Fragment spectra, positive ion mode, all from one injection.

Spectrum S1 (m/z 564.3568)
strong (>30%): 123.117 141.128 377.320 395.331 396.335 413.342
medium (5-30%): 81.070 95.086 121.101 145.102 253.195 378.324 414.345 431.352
Likely formula C28H50O8S ([M+NH4]+, ion C28H54NO8S+). tR 4.4 min.

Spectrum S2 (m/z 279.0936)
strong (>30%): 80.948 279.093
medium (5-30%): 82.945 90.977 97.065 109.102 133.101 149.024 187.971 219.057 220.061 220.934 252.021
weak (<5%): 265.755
Ion formula probably C18H16OP+. A better scan would help confirm this. Much of the strong signal is not assigned to this ion. tR 4.4 min.

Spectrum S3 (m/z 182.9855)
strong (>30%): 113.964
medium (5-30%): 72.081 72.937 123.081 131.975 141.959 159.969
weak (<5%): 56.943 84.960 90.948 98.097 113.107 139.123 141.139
Likely inorganic or metal-containing ion. tR 4.4 min.

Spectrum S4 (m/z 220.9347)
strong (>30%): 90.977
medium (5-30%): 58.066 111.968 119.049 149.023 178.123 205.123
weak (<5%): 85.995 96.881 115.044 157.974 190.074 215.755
Likely inorganic or metal-containing ion. tR 4.4 min.

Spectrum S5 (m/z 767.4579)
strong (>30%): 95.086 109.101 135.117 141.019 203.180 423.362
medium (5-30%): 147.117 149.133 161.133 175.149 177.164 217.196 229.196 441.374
Likely Soyasaponin IV, CC1(C)CC(O)C2(C)CCC3(C)C(=CCC4C5(C)CCC(OC6OC(C(=O)O)C(O)C(O)C6OC6OCC(O)C(O)C6O)C(C)(CO)C5CCC43C)C2C1 or a close isomer (C41H66O13, [M+H]+). Class: Prenol lipids. tR 4.4 min.
Peak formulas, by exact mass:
- m/z 95.086 C7H11+
- m/z 109.101 C8H13+
- m/z 135.117 C10H15+
- m/z 141.019 C6H5O4+
- m/z 147.117 C11H15+
- m/z 149.133 C11H17+
- m/z 161.133 C12H17+
- m/z 175.149 C13H19+
- m/z 177.164 C13H21+
- m/z 203.180 C15H23+
- m/z 217.196 C16H25+
- m/z 229.196 C17H25+
- m/z 423.362 C30H47O+
- m/z 441.374 C30H49O2+
Candidates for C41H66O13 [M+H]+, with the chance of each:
- Soyasaponin IV, CC1(C)CC(O)C2(C)CCC3(C)C(=CCC4C5(C)CCC(OC6OC(C(=O)O)C(O)C(O)C6OC6OCC(O)C(O)C6O)C(C)(CO)C5CCC43C)C2C1, p=17%
- none of these, p=83%

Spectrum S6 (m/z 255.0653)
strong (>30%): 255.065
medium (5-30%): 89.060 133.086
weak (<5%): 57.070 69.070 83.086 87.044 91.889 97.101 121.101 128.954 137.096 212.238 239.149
Ion formula probably C15H11O4+. Possibly formed in the source. tR 4.4 min.

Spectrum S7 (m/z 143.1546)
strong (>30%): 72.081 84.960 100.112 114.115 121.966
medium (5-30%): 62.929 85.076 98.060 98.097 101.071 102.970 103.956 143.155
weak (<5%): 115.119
Likely formula C8H18N2 ([M+H]+, ion C8H19N2+). tR 4.4 min.
Peak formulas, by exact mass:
- m/z 72.081 C4H10N+
- m/z 85.076 C4H9N2+
- m/z 98.097 C6H12N+
- m/z 100.112 C6H14N+
- m/z 143.155 precursor

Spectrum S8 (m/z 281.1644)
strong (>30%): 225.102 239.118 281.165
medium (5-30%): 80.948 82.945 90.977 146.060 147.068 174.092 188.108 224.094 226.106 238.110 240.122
Ion formula probably C18H21N2O+. tR 4.4 min.
Peak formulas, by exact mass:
- m/z 146.060 C9H8NO+
- m/z 147.068 C9H9NO+•
- m/z 174.092 C11H12NO+
- m/z 188.108 C12H14NO+
- m/z 225.102 C14H13N2O+
- m/z 238.110 C15H14N2O+•
- m/z 239.118 C15H15N2O+
- m/z 281.165 precursor

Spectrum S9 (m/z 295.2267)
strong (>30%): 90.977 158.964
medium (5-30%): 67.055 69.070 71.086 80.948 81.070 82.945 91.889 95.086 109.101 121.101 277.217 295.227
Likely formula C18H30O3 ([M+H]+, ion C18H31O3+). Much of the strong signal is not assigned to this ion. tR 4.5 min.

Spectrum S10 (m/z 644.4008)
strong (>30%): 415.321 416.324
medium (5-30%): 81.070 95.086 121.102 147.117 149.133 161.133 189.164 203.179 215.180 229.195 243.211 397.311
Likely formula C33H54O11 ([M+NH4]+, ion C33H58NO11+). tR 4.5 min.
Peak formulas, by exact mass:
- m/z 81.070 C6H9+
- m/z 95.086 C7H11+
- m/z 121.102 C9H13+
- m/z 147.117 C11H15+
- m/z 149.133 C11H17+
- m/z 161.133 C12H17+
- m/z 189.164 C14H21+
- m/z 203.179 C15H23+
- m/z 215.180 C16H23+
- m/z 229.195 C17H25+
- m/z 243.211 C18H27+
- m/z 415.321 C27H43O3+

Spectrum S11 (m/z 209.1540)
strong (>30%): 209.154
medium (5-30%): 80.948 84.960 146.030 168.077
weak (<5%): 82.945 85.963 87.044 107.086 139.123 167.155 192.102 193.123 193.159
Ion formula C13H21O2+; adduct and structure open. A better scan would help confirm this. tR 4.5 min.

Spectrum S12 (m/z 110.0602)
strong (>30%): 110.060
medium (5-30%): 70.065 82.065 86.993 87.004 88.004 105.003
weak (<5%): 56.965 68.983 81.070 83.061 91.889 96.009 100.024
Ion formula probably C6H8NO+. The call may need more than this one scan. tR 4.5 min.

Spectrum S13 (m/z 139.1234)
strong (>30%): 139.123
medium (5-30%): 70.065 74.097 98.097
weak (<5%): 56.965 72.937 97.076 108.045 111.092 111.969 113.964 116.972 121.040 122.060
Ion formula probably C8H15N2+. The call may need more than this one scan. tR 4.5 min.
Peak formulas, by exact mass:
- m/z 70.065 C4H8N+
- m/z 74.097 C4H12N+
- m/z 97.076 C5H9N2+
- m/z 98.097 C6H12N+
- m/z 111.092 C6H11N2+
- m/z 139.123 precursor

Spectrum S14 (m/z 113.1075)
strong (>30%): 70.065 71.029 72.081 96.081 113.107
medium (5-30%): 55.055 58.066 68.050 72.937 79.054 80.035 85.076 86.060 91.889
Ion formula C6H13N2+; adduct and structure open. tR 4.5 min.
Peak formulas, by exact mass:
- m/z 55.055 C4H7+
- m/z 58.066 C3H8N+
- m/z 68.050 C4H6N+
- m/z 70.065 C4H8N+
- m/z 72.081 C4H10N+
- m/z 85.076 C4H9N2+
- m/z 96.081 C6H10N+
- m/z 113.107 precursor

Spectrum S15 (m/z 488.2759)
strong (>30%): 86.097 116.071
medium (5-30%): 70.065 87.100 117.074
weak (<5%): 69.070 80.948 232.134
Ion formula probably C26H38N3O6+. Class: Carboxylic acids and derivatives. tR 4.5 min.
Peak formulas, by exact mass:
- m/z 70.065 C4H8N+
- m/z 86.097 C5H12N+
- m/z 116.071 C5H10NO2+

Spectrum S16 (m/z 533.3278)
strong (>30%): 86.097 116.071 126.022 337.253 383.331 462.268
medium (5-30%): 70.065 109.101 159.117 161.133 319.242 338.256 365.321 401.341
Likely Taurocholic acid, CC(CCC(=O)NCCS(=O)(=O)O)C1CCC2C3C(O)CC4CC(O)CCC4(C)C3CC(O)C12C or a close isomer (C26H45NO7S, [M+NH4]+). Class: Steroids and steroid derivatives. A better scan would help confirm this. tR 4.5 min.
Peak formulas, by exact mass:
- m/z 70.065 C4H8N+
- m/z 86.097 C5H12N+
- m/z 109.101 C8H13+
- m/z 116.071 C5H10NO2+
- m/z 126.022 C2H8NO3S+
- m/z 159.117 C12H15+
- m/z 161.133 C12H17+
- m/z 462.268 C26H40NO4S+

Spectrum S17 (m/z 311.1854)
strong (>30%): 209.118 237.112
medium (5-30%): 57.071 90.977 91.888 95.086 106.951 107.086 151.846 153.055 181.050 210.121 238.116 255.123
Likely formula C17H26O5 ([M+H]+, ion C17H27O5+). tR 4.5 min.
Peak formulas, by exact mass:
- m/z 57.071 C4H9+
- m/z 95.086 C7H11+
- m/z 107.086 C8H11+
- m/z 153.055 C8H9O3+
- m/z 181.050 C9H9O4+
- m/z 209.118 C12H17O3+
- m/z 237.112 C13H17O4+
- m/z 255.123 C13H19O5+

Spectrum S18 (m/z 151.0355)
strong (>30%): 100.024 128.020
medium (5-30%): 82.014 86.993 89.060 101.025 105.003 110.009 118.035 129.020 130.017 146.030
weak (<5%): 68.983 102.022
Probably not a sample metabolite as such: magnesium adduct ion, MgC5H7N2O2+. tR 4.6 min.

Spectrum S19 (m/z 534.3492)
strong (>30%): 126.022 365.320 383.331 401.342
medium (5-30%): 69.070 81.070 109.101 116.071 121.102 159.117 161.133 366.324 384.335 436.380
Ion formula probably C23H52NO12+. The call may need more than this one scan. tR 4.6 min.

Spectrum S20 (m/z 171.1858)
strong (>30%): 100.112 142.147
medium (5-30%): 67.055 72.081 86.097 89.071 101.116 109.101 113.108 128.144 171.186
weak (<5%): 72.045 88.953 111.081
Likely formula C10H22N2 ([M+H]+, ion C10H23N2+). tR 4.6 min.
Peak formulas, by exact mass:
- m/z 67.055 C5H7+
- m/z 72.081 C4H10N+
- m/z 86.097 C5H12N+
- m/z 100.112 C6H14N+
- m/z 113.108 C6H13N2+
- m/z 128.144 C8H18N+
- m/z 171.186 precursor
Candidates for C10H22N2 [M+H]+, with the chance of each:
- N,N,N',N'-tetraethylethene-1,2-diamine, CCN(C=CN(CC)CC)CC, p=17%
- none of these, p=83%

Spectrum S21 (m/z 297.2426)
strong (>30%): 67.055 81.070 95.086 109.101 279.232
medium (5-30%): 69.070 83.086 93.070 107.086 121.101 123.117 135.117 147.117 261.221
A weak lead: FA 18:1;O2, C18H34O4, [M+H-H2O]+. tR 4.6 min.
Peak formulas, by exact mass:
- m/z 67.055 C5H7+
- m/z 69.070 C5H9+
- m/z 81.070 C6H9+
- m/z 83.086 C6H11+
- m/z 93.070 C7H9+
- m/z 95.086 C7H11+
- m/z 107.086 C8H11+
- m/z 109.101 C8H13+
- m/z 121.101 C9H13+
- m/z 123.117 C9H15+
- m/z 135.117 C10H15+
- m/z 147.117 C11H15+
- m/z 261.221 C18H29O+
- m/z 279.232 C18H31O2+

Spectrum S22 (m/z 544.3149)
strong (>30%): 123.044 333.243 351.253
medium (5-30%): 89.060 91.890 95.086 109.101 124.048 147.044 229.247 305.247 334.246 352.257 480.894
Likely formula C27H42O10 ([M+NH4]+, ion C27H46NO10+). tR 4.6 min.
Peak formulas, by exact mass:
- m/z 89.060 C4H9O2+
- m/z 95.086 C7H11+
- m/z 109.101 C8H13+
- m/z 123.044 C7H7O2+
- m/z 147.044 C9H7O2+
- m/z 305.247 C20H33O2+
- m/z 333.243 C21H33O3+
- m/z 351.253 C21H35O4+
Candidates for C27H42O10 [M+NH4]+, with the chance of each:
- O=C(O)CCCCCCCCCCCCCCc1cc(O)cc(OC2OC(C(=O)O)C(O)C(O)C2O)c1 (in silico), p=15%
- none of these, p=85%

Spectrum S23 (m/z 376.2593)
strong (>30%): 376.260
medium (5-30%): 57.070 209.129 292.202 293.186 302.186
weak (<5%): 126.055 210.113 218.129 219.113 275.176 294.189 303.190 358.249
[M+H]+ of C21H33N3O3, probably CC(C)(C)C(=O)Nc1cc(NC(=O)C(C)(C)C)cc(NC(=O)C(C)(C)C)c1. tR 4.6 min.
Peak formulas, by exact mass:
- m/z 57.070 C4H9+ from *C(C)(C)C
- m/z 126.055 C6H8NO2+
- m/z 209.129 C11H17N2O2+
- m/z 210.113 C11H16NO3+
- m/z 218.129 C12H16N3O+
- m/z 219.113 C12H15N2O2+
- m/z 275.176 C16H23N2O2+ from *c1cc(NC(=O)C(C)(C)C)cc(NC(=O)C(C)(C)C)c1
- m/z 292.202 C16H26N3O2+ from *Nc1cc(NC(=O)C(C)(C)C)cc(NC(=O)C(C)(C)C)c1
- m/z 293.186 C16H25N2O3+
- m/z 302.186 C17H24N3O2+
- m/z 358.249 C21H32N3O2+
- m/z 376.260 precursor
Candidates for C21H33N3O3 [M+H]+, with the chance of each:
- CC(C)(C)C(=O)Nc1cc(NC(=O)C(C)(C)C)cc(NC(=O)C(C)(C)C)c1, p=76%
- none of these, p=24%

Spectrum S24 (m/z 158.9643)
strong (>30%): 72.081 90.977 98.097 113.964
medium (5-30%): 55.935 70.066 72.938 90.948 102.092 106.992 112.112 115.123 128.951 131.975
Unassigned. tR 4.7 min.

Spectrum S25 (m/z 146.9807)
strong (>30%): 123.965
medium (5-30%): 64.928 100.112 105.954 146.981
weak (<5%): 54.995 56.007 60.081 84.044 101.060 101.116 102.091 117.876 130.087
Likely inorganic or metal-containing ion. tR 4.7 min.

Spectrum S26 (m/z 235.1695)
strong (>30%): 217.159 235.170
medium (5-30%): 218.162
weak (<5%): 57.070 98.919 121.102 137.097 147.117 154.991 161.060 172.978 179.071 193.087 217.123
[M+H]+ of C15H22O2; a weak lead is Valerenic acid, CC(=CC1CCC(C)C2CCC(C)=C12)C(=O)O or something close to it. A better scan would help confirm this. tR 4.7 min.
Peak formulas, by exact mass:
- m/z 217.159 C15H21O+
- m/z 235.170 precursor
Candidates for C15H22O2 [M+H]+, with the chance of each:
- Valerenic acid, CC(=CC1CCC(C)C2CCC(C)=C12)C(=O)O, p=39%
- none of these, p=61%

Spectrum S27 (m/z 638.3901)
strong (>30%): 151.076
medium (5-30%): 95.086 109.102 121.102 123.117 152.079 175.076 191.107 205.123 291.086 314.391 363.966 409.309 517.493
Ion formula probably C34H56NO10+. tR 4.8 min.
Peak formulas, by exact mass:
- m/z 95.086 C7H11+
- m/z 109.102 C8H13+
- m/z 121.102 C9H13+
- m/z 123.117 C9H15+
- m/z 151.076 C9H11O2+
- m/z 175.076 C11H11O2+
- m/z 191.107 C12H15O2+
- m/z 205.123 C13H17O2+
- m/z 291.086 C15H15O6+
- m/z 409.309 C28H41O2+

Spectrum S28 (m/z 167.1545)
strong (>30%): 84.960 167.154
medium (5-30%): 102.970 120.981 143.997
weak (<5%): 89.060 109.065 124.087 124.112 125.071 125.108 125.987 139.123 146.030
Ion formula probably C10H19N2+. The call may need more than this one scan. Much of the strong signal is not assigned to this ion. tR 4.8 min.

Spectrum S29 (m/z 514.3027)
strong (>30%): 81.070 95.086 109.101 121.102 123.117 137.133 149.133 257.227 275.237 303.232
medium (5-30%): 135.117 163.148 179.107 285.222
Likely formula C26H40O9 ([M+NH4]+, ion C26H44NO9+). tR 4.8 min.
Peak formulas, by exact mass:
- m/z 81.070 C6H9+
- m/z 95.086 C7H11+
- m/z 109.101 C8H13+
- m/z 121.102 C9H13+
- m/z 123.117 C9H15+
- m/z 135.117 C10H15+
- m/z 137.133 C10H17+
- m/z 149.133 C11H17+
- m/z 163.148 C12H19+
- m/z 179.107 C11H15O2+
- m/z 257.227 C19H29+
- m/z 275.237 C19H31O+
- m/z 285.222 C20H29O+
- m/z 303.232 C20H31O2+

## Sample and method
Organism or sample type: Mus musculus
Acquired on: Q Exactive
Material: feces
Treatment: mono-colonized with Prevotella stercorea
Project: Mono-Colonized GF Reporter Mice
Tags: Germ-free, Mouse
